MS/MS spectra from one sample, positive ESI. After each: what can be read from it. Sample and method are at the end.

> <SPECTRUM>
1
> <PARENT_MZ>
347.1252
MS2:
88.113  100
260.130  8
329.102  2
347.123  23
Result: Small ions: 88.113 C5H14N+. Tentative formulas, best first: C14H23N2O6S+ (70% of fragment height). tR 20 s.

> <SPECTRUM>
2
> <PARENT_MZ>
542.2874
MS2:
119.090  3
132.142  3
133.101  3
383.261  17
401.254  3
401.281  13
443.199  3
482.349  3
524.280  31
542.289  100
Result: Losses from the precursor: H2O to 524.280. Small ions: 133.101 C10H13+. Tentative formulas, best first: C26H44N3O7S+ (67% of fragment height). tR 41 s.

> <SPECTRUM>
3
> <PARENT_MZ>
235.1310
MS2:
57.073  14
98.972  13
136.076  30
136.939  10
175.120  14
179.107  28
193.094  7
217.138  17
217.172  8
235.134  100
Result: No annotation. tR 29 s.

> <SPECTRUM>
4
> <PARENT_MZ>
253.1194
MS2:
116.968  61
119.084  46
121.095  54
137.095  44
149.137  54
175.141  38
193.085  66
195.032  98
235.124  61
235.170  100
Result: Ion formula probably C12H22KO3+. Another ion of the same compound would help confirm this. tR 29 s.

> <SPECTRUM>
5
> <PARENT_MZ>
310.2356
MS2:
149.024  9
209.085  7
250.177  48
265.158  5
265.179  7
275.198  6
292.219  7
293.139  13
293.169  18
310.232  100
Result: Losses from the precursor: H2O + NH3 to 275.198, C2H7N to 265.179. tR 37 s.

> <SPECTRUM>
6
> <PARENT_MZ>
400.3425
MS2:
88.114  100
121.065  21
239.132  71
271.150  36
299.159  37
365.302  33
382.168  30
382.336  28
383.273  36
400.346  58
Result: Losses from the precursor: H2O to 382.336. tR 52 s.

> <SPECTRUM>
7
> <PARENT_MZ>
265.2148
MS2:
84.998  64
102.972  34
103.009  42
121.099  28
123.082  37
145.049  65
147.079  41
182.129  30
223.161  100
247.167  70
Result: Unknown. tR 37 s.

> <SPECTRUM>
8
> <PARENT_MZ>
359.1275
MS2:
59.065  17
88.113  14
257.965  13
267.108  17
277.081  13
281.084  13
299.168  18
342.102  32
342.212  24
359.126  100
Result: Losses from the precursor: NH3 to 342.102, C6H6 to 281.084. Small ions: 88.113 C5H14N+. tR 30 s.

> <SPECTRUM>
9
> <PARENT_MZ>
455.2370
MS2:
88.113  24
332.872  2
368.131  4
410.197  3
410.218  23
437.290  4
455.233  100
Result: Losses from the precursor: CH3NO to 410.218. Small ions: 88.113 C5H14N+. tR 38 s.

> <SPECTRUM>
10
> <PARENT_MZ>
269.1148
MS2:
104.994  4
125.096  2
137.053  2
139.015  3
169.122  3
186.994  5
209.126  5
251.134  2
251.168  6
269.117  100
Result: Ion formula probably C15H18NaO3+. This scan alone may not settle the call. tR 26 s.

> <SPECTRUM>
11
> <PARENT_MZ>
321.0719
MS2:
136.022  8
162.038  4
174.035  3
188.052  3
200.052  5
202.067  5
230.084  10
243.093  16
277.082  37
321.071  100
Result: Losses from the precursor: CO2 to 277.082. Tentative formulas, best first: C15H17N2O2S2+ (81% of fragment height). tR 22 s.

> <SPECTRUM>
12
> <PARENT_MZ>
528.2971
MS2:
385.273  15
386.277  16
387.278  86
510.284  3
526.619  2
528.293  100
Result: Losses from the precursor: C2H8NO4P to 387.278. Ion formula probably C27H45NO7P+. The selected precursor is its M+2 isotope peak. (p = 0.53). tR 71 s.

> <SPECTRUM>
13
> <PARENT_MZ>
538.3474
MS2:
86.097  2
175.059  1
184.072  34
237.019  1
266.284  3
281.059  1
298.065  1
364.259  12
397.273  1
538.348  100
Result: Assigned ions: 364.259 C18H39NO4P+, 266.284 C18H36N+, 86.097 C5H12N+. Ion C26H53NO8P+, likely [M+H]+ of C26H52NO8P; structure open. Likely class: Glycerophospholipids. (p = 0.84). tR 76 s.

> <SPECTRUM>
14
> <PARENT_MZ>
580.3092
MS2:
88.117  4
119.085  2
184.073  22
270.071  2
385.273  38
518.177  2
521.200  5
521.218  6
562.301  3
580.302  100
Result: Tentative formulas, best first: C30H46NO10+ (61% of fragment height). Top candidate: [M+H]+ of C30H45NO10. Assuming C30H46NO10+: fragments: 562.301 C30H44NO9+, 385.273 C25H37O3+, 119.085 C9H11+. tR 53 s.

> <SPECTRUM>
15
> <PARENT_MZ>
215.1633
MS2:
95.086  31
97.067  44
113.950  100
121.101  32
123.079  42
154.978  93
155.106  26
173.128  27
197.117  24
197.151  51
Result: Small ions: 95.086 C7H11+. tR 29 s.

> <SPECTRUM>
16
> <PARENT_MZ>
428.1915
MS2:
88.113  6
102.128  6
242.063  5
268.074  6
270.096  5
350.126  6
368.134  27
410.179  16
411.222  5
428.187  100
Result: Small ions: 102.128 C6H16N+, 88.113 C5H14N+. tR 48 s.

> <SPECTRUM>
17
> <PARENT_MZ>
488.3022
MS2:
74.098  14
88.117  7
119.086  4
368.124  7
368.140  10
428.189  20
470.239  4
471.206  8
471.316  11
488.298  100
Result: Small ions: 119.086 C9H11+, 74.098 C4H12N+. tR 38 s.

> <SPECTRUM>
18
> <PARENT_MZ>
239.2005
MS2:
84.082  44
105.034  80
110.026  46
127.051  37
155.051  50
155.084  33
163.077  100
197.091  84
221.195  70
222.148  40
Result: No confident match or formula. tR 36 s.

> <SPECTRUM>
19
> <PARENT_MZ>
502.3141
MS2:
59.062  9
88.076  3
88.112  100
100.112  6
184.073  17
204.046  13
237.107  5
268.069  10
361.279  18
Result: Small ions: 100.112 C6H14N+, 88.112 C5H14N+, 59.062 C2H7N2+. tR 46 s.

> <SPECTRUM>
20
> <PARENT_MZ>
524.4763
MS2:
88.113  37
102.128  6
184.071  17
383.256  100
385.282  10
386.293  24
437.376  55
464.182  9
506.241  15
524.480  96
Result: Small ions: 102.128 C6H16N+, 88.113 C5H14N+. tR 51 s.

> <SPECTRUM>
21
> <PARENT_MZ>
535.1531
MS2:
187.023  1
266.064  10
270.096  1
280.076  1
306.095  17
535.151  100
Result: Tentative formulas, best first: C24H27N2O12+ (100% of fragment height). tR 28 s.

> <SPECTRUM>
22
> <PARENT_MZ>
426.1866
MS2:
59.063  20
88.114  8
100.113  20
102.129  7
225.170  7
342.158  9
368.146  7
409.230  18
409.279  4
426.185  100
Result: The ion is C22H29NNaO6+. Another ion of the same compound would help confirm this. tR 40 s.

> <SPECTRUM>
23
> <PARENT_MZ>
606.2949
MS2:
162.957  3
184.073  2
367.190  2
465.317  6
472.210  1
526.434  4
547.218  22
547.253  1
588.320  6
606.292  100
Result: Ion formula probably C30H50KNO7P+. Another ion of the same compound would help confirm this. tR 69 s.

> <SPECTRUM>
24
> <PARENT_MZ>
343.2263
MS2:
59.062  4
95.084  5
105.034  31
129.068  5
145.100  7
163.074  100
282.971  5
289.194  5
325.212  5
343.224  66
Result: Tentative formulas, best first: C22H31O3+ (53% of fragment height). Assuming C22H31O3+: fragments: 289.194 C22H25+, 163.074 C10H11O2+, 105.034 C7H5O+. tR 51 s.

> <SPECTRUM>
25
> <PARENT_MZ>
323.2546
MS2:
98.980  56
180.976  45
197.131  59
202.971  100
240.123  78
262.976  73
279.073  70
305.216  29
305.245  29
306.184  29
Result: Losses from the precursor: H2O to 305.245. tR 52 s.

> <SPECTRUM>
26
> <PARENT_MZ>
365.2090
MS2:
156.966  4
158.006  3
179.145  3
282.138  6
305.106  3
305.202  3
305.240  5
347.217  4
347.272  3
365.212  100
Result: Ion formula probably C22H30NaO3+. Another ion of the same compound would help confirm this. tR 42 s.

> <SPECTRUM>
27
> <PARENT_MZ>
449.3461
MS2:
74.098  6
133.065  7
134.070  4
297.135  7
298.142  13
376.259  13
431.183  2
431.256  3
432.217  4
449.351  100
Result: No annotation. tR 35 s.

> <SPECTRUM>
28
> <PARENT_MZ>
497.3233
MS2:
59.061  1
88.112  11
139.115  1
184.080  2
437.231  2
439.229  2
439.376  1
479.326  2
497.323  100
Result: Small ions: 88.112 C5H14N+, 59.061 C2H7N2+. tR 46 s.

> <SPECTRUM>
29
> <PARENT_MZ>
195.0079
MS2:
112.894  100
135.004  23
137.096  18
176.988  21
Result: Ion formula probably C7H8NaO3S+. tR 21 s.

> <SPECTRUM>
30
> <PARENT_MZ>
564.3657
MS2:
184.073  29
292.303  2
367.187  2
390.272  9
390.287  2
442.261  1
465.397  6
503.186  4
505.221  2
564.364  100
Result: Tentatively the lipid PC 20:1 (C28H54NO8P, [M+H]+). (p = 0.52). tR 84 s.

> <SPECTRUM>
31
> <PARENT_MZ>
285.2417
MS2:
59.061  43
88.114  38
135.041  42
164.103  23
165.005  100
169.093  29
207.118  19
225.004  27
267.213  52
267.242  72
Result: Ion formula probably C17H33O3+. This scan alone may not settle the call. tR 49 s.

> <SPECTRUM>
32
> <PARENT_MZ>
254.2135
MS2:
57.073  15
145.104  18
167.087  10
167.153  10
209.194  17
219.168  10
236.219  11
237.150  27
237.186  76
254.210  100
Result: Losses from the precursor: CH3NO to 209.194. tR 37 s.

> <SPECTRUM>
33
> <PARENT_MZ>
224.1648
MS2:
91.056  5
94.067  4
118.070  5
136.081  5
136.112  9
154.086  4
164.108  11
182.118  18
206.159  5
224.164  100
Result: Losses from the precursor: C3H6 to 182.118. Peaks explained: 182.118 C10H16NO2+, 164.108 C10H14NO+, 154.086 C8H12NO2+, 136.112 C9H14N+. Ion C13H22NO2+, likely [M+H]+ of C13H21NO2; structure open. (p = 0.84). tR 31 s.
Candidates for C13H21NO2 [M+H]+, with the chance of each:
  0.07 Toliprolol, Cc1cccc(OCC(O)CNC(C)C)c1
  0.04 2-butanoyl-5,5-dimethyl-3-methyliminocyclohexan-1-one, CCCC(=O)C1C(=O)CC(C)(C)CC1=NC
  0.89 none of these

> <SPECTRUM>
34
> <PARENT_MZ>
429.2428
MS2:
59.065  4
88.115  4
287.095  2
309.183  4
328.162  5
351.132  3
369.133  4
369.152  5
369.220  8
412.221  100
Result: Tentative formulas, best first: C17H37N2O10+ (47% of fragment height). tR 45 s.

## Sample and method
Organism or sample type: Mus musculus
Study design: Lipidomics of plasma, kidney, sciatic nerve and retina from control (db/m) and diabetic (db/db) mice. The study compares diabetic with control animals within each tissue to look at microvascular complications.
Material: kidney
Health: control
Genotype: db/m
Enos background: +/+
Project: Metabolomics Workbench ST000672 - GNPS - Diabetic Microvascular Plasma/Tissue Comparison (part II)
